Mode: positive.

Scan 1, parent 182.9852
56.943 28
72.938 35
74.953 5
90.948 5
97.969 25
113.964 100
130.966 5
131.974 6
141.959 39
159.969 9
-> Reads as inorganic or metal-containing ion. Confidence 0.80. Retention time: 410 s.

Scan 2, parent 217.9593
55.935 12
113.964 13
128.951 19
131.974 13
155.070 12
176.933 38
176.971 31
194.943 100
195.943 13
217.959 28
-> Reads as inorganic or metal-containing ion. Confidence 0.80. Retention time: 407 s.

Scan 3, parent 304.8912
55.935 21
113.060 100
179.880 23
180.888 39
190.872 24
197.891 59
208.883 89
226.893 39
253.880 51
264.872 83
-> Reads as inorganic or metal-containing ion. Confidence 0.80. Retention time: 407 s.

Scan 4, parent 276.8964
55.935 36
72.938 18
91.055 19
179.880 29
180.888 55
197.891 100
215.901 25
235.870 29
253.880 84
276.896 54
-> Reads as inorganic or metal-containing ion. Confidence 0.80. Retention time: 404 s.

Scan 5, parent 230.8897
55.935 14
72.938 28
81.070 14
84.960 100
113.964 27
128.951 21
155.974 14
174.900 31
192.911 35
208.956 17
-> Tentative composition C4HBrNaO5+. Much of the strong signal is not assigned to this ion. Retention time: 414 s.

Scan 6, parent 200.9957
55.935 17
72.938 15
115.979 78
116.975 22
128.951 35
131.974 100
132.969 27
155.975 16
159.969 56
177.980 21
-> Reads as inorganic or metal-containing ion. Confidence 0.80. Retention time: 412 s.

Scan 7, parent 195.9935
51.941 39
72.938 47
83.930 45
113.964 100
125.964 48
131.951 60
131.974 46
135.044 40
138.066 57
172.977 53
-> Reads as inorganic or metal-containing ion. Confidence 0.80. Retention time: 403 s.

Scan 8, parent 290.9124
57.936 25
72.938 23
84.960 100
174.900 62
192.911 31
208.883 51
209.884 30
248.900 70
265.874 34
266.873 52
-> Reads as inorganic or metal-containing ion. Confidence 0.80. Retention time: 402 s.

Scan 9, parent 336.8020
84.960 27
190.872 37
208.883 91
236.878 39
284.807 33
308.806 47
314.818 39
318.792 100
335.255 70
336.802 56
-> Reads as inorganic or metal-containing ion. Confidence 0.80. Retention time: 401 s.

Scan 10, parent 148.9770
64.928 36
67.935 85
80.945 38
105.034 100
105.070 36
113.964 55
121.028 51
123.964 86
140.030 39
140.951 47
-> Unassigned. Retention time: 406 s.

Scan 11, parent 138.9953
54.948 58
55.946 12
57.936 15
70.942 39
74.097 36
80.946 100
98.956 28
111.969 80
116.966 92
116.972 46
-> Reads as inorganic or metal-containing ion. Confidence 0.80. Retention time: 403 s.

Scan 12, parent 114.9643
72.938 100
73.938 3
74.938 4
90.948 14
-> Reads as inorganic or metal-containing ion. Confidence 0.80. Retention time: 404 s.

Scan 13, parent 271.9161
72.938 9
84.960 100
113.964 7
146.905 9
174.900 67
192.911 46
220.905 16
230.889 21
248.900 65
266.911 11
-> Reads as inorganic or metal-containing ion. Confidence 0.80. Retention time: 401 s.

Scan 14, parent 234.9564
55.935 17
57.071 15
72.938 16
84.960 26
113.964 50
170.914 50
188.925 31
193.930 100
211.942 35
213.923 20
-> Reads as inorganic or metal-containing ion. Confidence 0.80. Retention time: 409 s.

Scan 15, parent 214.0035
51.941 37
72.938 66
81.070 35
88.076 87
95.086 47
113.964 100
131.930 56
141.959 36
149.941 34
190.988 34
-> Probably not a sample metabolite as such: iron adduct ion, FeC6H10N2O3+. A better scan would help confirm this. Confidence 0.83. Retention time: 408 s.

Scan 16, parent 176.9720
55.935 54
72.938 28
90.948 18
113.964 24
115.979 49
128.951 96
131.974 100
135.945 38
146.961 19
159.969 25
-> Reads as inorganic or metal-containing ion. Confidence 0.80. Retention time: 410 s.

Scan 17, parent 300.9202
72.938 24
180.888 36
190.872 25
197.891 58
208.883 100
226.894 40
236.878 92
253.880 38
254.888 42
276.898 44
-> Reads as inorganic or metal-containing ion. Confidence 0.80. Retention time: 406 s.

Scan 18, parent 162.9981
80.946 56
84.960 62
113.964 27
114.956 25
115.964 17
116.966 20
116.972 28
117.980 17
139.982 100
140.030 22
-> Reads as inorganic or metal-containing ion. Confidence 0.80. Retention time: 409 s.

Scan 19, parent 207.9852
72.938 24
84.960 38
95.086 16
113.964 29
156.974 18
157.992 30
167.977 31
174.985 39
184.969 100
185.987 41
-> Reads as inorganic or metal-containing ion. Confidence 0.65. Retention time: 405 s.

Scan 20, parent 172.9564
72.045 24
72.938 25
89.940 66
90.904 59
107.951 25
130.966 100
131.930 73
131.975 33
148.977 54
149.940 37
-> Reads as inorganic or metal-containing ion. Confidence 0.80. Retention time: 403 s.

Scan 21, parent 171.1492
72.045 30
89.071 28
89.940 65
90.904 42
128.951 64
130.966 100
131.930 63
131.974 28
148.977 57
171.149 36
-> Tentative composition C9H19N2O+. This spectrum alone may not be enough to confirm it. Much of the strong signal is not assigned to this ion. Retention time: 407 s.

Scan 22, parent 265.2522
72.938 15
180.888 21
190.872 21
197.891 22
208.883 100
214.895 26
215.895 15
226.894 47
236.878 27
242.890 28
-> The ion is C18H33O+. A better scan would help confirm this. Much of the strong signal is not assigned to this ion. Retention time: 400 s.

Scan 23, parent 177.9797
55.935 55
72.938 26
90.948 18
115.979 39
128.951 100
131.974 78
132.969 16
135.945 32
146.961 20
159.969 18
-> Reads as inorganic or metal-containing ion. Confidence 0.80. Retention time: 399 s.

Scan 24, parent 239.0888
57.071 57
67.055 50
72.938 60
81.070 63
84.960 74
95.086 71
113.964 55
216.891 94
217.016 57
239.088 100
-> Tentative composition C10H16NaO5+. This spectrum alone may not be enough to confirm it. Retention time: 410 s.

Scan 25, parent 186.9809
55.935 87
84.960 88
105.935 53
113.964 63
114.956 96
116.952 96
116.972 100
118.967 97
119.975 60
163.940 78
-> Reads as inorganic or metal-containing ion. Confidence 0.80. Retention time: 401 s.

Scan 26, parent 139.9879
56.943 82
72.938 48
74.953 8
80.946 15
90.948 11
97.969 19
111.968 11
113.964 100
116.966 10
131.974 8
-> Reads as inorganic or metal-containing ion. Confidence 0.80. Retention time: 407 s.

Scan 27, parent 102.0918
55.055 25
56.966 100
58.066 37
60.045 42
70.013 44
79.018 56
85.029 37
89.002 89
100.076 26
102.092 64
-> Tentative composition C5H12NO+. Much of the strong signal is not assigned to this ion. Retention time: 413 s.

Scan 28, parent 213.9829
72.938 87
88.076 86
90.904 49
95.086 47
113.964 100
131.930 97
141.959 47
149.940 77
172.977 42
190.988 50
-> Probably not a sample metabolite as such: iron adduct ion, FeC6H9N3Cl+. Confidence 0.84. Retention time: 401 s.

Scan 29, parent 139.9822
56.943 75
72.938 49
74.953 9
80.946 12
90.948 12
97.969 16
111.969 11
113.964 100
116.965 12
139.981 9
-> Reads as inorganic or metal-containing ion. Confidence 0.80. Retention time: 402 s.

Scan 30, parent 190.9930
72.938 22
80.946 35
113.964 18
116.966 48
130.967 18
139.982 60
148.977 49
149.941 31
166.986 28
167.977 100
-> Reads as inorganic or metal-containing ion. Confidence 0.80. Retention time: 405 s.

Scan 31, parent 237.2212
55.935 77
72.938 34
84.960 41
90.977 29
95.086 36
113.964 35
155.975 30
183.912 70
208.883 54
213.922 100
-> Ion C16H29O+, likely [M+H]+ of C16H28O; structure open. Much of the strong signal is not assigned to this ion. Retention time: 410 s.

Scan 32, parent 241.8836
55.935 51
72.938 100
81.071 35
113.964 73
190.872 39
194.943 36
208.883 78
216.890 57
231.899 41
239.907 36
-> Reads as inorganic or metal-containing ion. Confidence 0.80. Retention time: 402 s.

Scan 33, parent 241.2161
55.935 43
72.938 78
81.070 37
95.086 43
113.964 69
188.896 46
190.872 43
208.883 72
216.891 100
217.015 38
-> Ion C15H29O2+, likely [M+H]+ of C15H28O2; structure open. Much of the strong signal is not assigned to this ion. Retention time: 399 s.

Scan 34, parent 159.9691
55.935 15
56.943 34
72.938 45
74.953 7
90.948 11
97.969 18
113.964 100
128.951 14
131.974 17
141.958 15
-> Reads as inorganic or metal-containing ion. Confidence 0.80. Retention time: 409 s.

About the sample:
Source: Mus musculus
Mass spectrometer: Q Exactive
Sample: method: C8 column, positive mode, Q Exactive; run type: standard
Data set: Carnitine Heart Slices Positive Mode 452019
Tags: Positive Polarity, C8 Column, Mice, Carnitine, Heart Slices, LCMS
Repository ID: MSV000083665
